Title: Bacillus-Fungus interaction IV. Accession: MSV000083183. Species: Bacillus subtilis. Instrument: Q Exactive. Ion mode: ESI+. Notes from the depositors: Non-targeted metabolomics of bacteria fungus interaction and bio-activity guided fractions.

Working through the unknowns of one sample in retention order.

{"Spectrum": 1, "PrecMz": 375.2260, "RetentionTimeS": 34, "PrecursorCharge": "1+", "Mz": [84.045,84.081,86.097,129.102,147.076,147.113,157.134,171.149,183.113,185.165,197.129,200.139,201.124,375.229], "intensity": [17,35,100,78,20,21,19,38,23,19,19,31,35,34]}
Best ion formula, uncertain: C16H31N4O6+. This ion alone may not settle the call.

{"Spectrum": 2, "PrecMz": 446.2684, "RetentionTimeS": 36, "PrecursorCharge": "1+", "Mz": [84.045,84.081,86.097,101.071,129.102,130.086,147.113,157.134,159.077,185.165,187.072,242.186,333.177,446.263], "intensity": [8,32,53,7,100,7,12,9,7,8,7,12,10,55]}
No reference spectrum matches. Formula: undetermined. Low-mass fragments fit 129.102 C6H13N2O+, 86.097 C5H12N+, 84.081 C5H10N+. Often a marker: 86.097 (leucine or isoleucine immonium), 84.081 (lysine or pipecolate immonium); isomers are possible.

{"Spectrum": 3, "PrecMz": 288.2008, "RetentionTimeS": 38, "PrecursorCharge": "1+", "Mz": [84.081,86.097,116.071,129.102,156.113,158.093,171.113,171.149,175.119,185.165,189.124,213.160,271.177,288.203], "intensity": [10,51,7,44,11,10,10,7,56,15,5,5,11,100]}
Likely formula C12H25N5O3 ([M+H]+, ion C12H26N5O3+).

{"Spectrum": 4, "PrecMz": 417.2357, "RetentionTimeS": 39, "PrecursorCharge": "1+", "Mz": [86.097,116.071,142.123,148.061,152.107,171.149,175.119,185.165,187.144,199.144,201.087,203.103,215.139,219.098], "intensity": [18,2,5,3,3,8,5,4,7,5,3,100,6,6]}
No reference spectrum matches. Tentative formulas, best first: C18H33N4O7+ 0.19. Low-mass fragments fit 171.149 C9H19N2O+, 142.123 C8H16NO+, 86.097 C5H12N+. Often a marker: 86.097 (leucine or isoleucine immonium); isomers are possible.

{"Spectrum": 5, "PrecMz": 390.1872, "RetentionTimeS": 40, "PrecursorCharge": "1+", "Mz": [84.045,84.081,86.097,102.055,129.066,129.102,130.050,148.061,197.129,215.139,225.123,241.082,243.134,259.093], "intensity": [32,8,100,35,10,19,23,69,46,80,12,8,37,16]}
Main product ions: 215.139 C10H19N2O3+, 148.061 C5H10NO4+, 86.097 C5H12N+. Tentatively Leu-Glu-Glu, CC(C)CC(N)C(=O)NC(CCC(=O)O)C(=O)NC(CCC(=O)O)C(=O)O or a related isomer (C16H27N3O8, [M+H]+).
Possible structures for C16H27N3O8 [M+H]+ (probability): 40% Leu-Glu-Glu, CC(C)CC(N)C(=O)NC(CCC(=O)O)C(=O)NC(CCC(=O)O)C(=O)O; 6% Ile-Glu-Glu, CCC(C)C(N)C(=O)NC(CCC(=O)O)C(=O)NC(CCC(=O)O)C(=O)O; 54% other

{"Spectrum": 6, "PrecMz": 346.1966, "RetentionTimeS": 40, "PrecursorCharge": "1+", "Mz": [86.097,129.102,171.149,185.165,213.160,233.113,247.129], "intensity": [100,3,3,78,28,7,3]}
Likely formula C15H27N3O6 ([M+H]+, ion C15H28N3O6+).
Possible structures for C15H27N3O6 [M+H]+ (probability): 30% Leu-Val-Asp, CC(C)CC(N)C(=O)NC(C(=O)NC(CC(=O)O)C(=O)O)C(C)C; 10% Ile-Val-Asp, CCC(C)C(N)C(=O)NC(C(=O)NC(CC(=O)O)C(=O)O)C(C)C; 60% other

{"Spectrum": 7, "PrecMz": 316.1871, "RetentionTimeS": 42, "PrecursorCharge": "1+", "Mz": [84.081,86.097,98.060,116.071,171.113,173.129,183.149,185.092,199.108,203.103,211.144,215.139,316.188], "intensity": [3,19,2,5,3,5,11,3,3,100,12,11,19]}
Tentatively Ile-Pro-Ser, CCC(C)C(N)C(=O)N1CCCC1C(=O)NC(CO)C(=O)O or a related isomer (C14H25N3O5, [M+H]+). Likely class: Polypeptides.
Possible structures for C14H25N3O5 [M+H]+ (probability): 25% Ile-Pro-Ser, CCC(C)C(N)C(=O)N1CCCC1C(=O)NC(CO)C(=O)O; 20% Leu-Pro-Ser, CC(C)CC(N)C(=O)N1CCCC1C(=O)NC(CO)C(=O)O; 55% other

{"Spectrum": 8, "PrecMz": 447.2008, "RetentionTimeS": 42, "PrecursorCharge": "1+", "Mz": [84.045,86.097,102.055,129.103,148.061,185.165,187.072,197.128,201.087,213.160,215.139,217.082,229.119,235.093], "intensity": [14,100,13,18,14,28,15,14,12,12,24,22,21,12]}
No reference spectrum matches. Formula: undetermined. Low-mass fragments fit 129.103 C6H13N2O+, 86.097 C5H12N+, 84.045 C4H6NO+. Often a marker: 86.097 (leucine or isoleucine immonium); isomers are possible.
